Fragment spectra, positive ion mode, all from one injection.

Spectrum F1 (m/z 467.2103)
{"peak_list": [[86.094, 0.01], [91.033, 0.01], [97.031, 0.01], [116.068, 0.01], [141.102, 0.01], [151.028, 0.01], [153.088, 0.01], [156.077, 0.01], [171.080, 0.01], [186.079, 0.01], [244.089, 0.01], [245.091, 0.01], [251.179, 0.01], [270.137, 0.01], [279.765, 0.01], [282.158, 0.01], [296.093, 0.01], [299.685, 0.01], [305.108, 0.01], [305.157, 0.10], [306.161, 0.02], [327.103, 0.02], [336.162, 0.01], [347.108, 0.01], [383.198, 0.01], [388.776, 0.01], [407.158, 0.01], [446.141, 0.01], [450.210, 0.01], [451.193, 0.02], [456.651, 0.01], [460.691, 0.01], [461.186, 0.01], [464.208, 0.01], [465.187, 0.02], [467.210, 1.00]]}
Mass differences fit C6H10O5 to 305.157. C18H36NaO12+; most likely C18H36O12 as [M+Na]+. No structure assigned. This scan alone may not settle the call. Confidence 0.72. Elutes at 2.3 min.
Possible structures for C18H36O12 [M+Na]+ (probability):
- OCCOCCOCCOCCOCCOCCOC1OC(CO)C(O)C(O)C1O (in silico) 0.11
- something else 0.89

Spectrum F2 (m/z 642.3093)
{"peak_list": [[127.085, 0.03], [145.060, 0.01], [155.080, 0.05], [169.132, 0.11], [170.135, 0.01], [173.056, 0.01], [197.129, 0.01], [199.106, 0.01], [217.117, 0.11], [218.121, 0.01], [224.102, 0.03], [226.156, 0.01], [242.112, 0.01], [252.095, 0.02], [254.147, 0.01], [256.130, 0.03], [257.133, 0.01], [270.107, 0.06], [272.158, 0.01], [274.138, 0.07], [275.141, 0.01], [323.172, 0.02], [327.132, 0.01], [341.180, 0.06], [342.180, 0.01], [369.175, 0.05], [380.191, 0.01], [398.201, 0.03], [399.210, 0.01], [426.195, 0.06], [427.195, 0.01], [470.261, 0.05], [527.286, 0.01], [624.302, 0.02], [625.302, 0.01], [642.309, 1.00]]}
C27H44N7O11+; most likely C27H43N7O11 as [M+H]+. No structure assigned. Confidence 0.77. Elutes at 2.3 min.

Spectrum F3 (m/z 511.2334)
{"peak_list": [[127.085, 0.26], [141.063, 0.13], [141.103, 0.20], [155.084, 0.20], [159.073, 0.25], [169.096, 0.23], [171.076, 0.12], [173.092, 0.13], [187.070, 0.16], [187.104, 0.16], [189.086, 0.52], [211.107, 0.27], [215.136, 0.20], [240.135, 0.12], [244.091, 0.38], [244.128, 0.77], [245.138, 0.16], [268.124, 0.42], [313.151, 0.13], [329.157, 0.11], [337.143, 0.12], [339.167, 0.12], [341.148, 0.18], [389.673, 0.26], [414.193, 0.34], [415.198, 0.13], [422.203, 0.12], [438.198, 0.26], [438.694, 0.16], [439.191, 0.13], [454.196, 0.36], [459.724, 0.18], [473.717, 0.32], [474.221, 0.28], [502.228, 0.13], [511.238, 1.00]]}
C20H40NaO13+; most likely C20H40O13 as [M+Na]+. No structure assigned. Likely class: Organooxygen compounds. Another ion of the same compound would help confirm this. Confidence 0.83. Elutes at 2.3 min.

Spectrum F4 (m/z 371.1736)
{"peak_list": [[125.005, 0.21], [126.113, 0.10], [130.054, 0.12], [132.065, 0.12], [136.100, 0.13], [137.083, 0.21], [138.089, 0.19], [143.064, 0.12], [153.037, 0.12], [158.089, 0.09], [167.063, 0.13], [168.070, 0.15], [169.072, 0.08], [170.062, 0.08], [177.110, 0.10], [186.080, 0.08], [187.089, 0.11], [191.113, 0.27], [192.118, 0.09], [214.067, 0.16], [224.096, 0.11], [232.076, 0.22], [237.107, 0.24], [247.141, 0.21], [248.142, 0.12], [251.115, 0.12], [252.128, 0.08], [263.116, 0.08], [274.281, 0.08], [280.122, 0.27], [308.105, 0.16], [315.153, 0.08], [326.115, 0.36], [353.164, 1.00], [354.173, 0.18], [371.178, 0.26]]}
Mass differences fit H2O to 353.164, C2H7N to 326.115. Tentative formulas, best first: C16H27N4O4S+ (100% of fragment height). Elutes at 2.3 min.

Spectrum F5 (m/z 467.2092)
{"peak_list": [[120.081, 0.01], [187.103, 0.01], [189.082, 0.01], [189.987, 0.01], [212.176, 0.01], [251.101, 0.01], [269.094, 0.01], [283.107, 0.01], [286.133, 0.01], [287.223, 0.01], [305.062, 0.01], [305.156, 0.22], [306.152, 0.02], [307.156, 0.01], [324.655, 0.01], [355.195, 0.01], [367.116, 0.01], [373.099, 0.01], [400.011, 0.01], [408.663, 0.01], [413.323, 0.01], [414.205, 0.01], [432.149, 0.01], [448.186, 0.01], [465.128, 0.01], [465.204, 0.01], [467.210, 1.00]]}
Mass differences fit C6H10O5 to 305.156. C18H36NaO12+; most likely C18H36O12 as [M+Na]+. No structure assigned. Confidence 0.73. Elutes at 2.3 min.
Possible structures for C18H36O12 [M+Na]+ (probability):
- OCCOCCOCCOCCOCCOCCOC1OC(CO)C(O)C(O)C1O (in silico) 0.16
- something else 0.84

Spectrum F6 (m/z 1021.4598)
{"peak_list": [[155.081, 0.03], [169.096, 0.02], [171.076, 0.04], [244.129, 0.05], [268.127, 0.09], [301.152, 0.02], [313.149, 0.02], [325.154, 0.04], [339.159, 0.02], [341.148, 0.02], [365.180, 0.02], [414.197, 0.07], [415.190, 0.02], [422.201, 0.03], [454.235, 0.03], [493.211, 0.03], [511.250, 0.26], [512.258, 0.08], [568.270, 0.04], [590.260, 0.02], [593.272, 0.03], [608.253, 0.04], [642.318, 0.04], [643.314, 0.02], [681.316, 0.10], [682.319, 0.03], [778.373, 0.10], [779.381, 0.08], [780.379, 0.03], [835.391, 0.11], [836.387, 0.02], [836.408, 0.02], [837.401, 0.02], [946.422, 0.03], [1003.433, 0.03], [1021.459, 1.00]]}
Mass differences fit C2H5NO2 to 946.422. Elutes at 2.3 min.

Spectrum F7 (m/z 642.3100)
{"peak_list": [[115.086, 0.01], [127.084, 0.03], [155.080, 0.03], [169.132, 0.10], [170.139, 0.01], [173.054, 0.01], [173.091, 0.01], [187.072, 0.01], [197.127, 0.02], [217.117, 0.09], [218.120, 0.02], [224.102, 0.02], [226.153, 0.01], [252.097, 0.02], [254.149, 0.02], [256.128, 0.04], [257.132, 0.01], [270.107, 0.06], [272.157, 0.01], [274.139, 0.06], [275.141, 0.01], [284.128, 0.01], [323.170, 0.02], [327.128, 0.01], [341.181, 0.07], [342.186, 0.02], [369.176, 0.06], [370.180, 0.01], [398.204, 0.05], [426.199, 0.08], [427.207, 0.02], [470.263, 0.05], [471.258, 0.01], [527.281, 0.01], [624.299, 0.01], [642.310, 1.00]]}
Mass differences fit H2O to 624.299. C27H44N7O11+; most likely C27H43N7O11 as [M+H]+. No structure assigned. Confidence 0.77. Elutes at 2.3 min.

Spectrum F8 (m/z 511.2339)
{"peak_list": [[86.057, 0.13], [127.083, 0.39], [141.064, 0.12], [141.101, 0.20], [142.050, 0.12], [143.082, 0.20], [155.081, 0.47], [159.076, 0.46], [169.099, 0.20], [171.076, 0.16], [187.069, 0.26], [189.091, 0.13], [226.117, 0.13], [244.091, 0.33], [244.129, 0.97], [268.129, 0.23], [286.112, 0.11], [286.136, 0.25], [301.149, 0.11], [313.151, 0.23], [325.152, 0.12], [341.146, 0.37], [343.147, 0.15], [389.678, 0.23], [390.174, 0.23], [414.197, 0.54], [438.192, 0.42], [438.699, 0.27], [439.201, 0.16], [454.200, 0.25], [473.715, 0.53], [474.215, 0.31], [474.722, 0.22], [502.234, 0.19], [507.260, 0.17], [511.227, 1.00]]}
Best ion formula, uncertain: C20H40NaO13+. Another ion of the same compound would help confirm this. Elutes at 2.3 min.

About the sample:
Sample origin: Homo sapiens
MS platform: maXis impact HD
Material: stool (fecal swab)
Extract: 90% ethanol-water
Method: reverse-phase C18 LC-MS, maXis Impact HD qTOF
Dataset: American Gut Phase 1 - Metabolomics
